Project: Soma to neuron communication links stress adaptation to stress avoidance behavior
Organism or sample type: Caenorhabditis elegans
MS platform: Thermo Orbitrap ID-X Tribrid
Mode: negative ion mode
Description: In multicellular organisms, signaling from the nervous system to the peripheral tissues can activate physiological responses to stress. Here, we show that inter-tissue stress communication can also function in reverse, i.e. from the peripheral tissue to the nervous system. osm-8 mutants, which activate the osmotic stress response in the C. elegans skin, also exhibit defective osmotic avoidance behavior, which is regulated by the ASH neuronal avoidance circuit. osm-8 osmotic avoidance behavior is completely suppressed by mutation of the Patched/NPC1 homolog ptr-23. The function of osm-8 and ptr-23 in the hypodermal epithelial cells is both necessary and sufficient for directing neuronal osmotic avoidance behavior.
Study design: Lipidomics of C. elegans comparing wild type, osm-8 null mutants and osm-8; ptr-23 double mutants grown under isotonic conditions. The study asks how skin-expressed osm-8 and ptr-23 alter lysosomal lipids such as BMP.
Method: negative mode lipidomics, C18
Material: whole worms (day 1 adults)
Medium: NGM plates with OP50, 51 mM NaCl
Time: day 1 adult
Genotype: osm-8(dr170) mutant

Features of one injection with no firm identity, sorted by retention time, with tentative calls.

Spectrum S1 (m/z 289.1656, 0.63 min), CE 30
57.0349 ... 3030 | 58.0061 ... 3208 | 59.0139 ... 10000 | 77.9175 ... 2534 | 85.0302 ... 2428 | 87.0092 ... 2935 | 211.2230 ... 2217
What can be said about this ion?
Tentative composition C14H25O6-. The spectrum may be mixed.
Fragment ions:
- 87.0092 C3H3O3-
- 85.0302 C4H5O2-
- 59.0139 C2H3O2-
- 57.0349 C3H5O-

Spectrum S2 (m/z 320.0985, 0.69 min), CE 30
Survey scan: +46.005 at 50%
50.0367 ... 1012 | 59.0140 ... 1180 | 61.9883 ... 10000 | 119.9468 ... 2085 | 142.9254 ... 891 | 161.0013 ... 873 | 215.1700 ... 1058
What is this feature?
Tentative formulas, best first: C12H18NO9- (score 0.33, explains 44%). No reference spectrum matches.

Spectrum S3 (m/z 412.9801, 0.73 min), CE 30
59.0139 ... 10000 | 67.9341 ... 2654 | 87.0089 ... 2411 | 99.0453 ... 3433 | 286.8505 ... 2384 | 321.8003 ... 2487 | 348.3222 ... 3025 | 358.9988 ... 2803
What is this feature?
Formula: undetermined. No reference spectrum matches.

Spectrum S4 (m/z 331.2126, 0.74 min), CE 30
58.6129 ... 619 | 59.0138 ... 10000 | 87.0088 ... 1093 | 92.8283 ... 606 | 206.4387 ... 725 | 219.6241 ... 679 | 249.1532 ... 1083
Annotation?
Tentative composition C17H31O6-. Another ion of the same compound would help confirm this. The spectrum may be mixed.
Fragment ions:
- 87.0088 C3H3O3-
- 59.0138 C2H3O2-

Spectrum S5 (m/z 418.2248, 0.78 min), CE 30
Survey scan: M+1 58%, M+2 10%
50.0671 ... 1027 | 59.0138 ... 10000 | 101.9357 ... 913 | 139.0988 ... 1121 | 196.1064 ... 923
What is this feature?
Formula: undetermined. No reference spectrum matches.

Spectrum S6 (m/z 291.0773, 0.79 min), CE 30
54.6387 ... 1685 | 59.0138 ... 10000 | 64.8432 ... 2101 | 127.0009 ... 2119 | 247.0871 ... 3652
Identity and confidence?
Tentative composition C17H11N2O3-. The spectrum may be mixed.
Candidates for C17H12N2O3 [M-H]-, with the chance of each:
- 3-hydroxy-4-phenyldiazenylnaphthalene-2-carboxylic acid, O=C(O)c1cc2ccccc2c(N=Nc2ccccc2)c1O: 0.26
- O=C(O)Cc1c2ccccc2n2c1[nH]c(=O)c1ccccc12: 0.07
- something else: 0.67
Fragment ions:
- 247.0871 C16H11N2O- (loss of CO2)
- 59.0138 C2H3O2-

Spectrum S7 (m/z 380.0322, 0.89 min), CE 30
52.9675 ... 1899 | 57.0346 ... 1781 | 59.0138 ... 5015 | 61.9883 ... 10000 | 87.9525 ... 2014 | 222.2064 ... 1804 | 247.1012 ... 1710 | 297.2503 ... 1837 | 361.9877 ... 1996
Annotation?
Tentative formulas, best first: C20H11ClNO5- (score 0.20, explains 45%). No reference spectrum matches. The spectrum may be mixed.

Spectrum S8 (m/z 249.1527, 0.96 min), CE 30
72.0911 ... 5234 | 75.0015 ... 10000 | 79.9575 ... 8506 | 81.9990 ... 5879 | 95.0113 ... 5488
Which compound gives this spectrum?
Tentative composition C12H25O3S-. Much of the strong signal is not assigned to this ion.
